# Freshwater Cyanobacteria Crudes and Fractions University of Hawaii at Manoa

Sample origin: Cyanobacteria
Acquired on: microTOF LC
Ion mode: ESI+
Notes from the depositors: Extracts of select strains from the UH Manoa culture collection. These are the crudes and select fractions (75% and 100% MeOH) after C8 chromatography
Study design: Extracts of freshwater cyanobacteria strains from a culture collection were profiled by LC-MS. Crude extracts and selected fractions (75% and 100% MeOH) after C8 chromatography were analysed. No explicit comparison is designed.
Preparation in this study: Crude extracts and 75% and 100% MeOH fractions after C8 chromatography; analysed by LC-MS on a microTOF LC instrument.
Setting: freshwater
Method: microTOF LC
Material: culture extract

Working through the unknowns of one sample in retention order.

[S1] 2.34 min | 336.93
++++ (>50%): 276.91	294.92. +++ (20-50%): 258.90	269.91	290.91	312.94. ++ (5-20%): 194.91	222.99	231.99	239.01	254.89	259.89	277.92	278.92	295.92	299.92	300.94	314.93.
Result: Reads as inorganic or metal-containing ion. (p = 0.65)

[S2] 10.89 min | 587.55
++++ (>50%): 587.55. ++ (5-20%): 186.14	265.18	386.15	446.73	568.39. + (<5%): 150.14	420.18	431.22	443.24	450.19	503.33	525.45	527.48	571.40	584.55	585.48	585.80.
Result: Tentative composition C36H72N2NaO2+. This ion alone may not settle the call.

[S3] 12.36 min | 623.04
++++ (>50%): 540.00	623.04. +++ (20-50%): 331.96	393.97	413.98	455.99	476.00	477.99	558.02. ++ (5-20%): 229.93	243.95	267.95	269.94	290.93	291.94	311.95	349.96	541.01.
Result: Reads as inorganic or metal-containing ion. (p = 0.65)

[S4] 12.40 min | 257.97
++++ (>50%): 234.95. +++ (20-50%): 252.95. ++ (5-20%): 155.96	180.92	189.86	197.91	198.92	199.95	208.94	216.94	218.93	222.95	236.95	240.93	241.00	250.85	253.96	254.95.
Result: Reads as inorganic or metal-containing ion. (p = 0.65)

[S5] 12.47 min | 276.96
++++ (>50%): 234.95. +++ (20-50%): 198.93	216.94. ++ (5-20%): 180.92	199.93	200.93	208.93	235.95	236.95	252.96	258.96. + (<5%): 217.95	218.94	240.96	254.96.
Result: Reads as inorganic or metal-containing ion. (p = 0.80)

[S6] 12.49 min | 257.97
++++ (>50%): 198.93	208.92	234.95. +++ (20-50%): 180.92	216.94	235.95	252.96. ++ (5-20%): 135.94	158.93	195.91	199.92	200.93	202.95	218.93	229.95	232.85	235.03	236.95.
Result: Reads as inorganic or metal-containing ion. (p = 0.65)

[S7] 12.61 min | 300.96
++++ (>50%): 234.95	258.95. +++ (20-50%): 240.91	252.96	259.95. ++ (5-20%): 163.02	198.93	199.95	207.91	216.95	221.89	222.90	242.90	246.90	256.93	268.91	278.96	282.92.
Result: Reads as inorganic or metal-containing ion. (p = 0.65)

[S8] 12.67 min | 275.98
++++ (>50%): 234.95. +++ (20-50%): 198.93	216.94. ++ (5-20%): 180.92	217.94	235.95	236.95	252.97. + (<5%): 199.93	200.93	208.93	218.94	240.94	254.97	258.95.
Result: Reads as inorganic or metal-containing ion. (p = 0.80)

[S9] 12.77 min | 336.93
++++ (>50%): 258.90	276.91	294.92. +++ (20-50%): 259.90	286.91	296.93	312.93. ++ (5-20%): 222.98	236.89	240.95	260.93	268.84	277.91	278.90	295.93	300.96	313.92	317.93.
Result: Reads as inorganic or metal-containing ion. (p = 0.65)

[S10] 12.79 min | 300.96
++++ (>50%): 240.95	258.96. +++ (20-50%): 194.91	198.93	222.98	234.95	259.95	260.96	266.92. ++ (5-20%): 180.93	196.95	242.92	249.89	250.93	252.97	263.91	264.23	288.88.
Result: Reads as inorganic or metal-containing ion. (p = 0.65)

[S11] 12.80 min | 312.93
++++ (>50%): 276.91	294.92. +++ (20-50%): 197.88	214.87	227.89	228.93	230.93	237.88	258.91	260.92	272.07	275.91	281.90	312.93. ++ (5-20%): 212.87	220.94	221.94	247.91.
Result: Reads as inorganic or metal-containing ion. (p = 0.65)

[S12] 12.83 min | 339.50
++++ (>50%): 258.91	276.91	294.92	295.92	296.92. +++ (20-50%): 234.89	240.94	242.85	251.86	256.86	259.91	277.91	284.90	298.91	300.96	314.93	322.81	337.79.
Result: Reads as inorganic or metal-containing ion. (p = 0.65)

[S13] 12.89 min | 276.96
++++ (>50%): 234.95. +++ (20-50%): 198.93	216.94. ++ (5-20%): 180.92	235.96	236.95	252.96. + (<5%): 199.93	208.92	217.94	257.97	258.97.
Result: Reads as inorganic or metal-containing ion. (p = 0.80)

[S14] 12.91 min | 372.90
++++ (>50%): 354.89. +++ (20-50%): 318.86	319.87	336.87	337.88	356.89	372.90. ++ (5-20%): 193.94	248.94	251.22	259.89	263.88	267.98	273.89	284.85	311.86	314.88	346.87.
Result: Reads as inorganic or metal-containing ion. (p = 0.65)

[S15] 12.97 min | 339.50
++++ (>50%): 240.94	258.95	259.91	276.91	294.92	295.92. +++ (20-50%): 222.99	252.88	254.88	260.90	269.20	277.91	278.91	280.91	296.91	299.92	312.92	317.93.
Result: Reads as inorganic or metal-containing ion. (p = 0.65)

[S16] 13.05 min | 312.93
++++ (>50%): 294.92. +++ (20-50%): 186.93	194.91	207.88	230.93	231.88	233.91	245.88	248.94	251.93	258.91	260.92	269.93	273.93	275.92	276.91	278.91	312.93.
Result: Reads as inorganic or metal-containing ion. (p = 0.65)

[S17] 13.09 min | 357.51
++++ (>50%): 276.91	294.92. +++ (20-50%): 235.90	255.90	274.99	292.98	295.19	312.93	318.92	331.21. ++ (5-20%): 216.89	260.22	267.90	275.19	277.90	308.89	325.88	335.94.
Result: Reads as inorganic or metal-containing ion. (p = 0.65)

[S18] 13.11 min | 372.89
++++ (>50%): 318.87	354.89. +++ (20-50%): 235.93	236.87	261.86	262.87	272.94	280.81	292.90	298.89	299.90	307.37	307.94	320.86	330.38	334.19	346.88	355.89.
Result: Reads as inorganic or metal-containing ion. (p = 0.65)
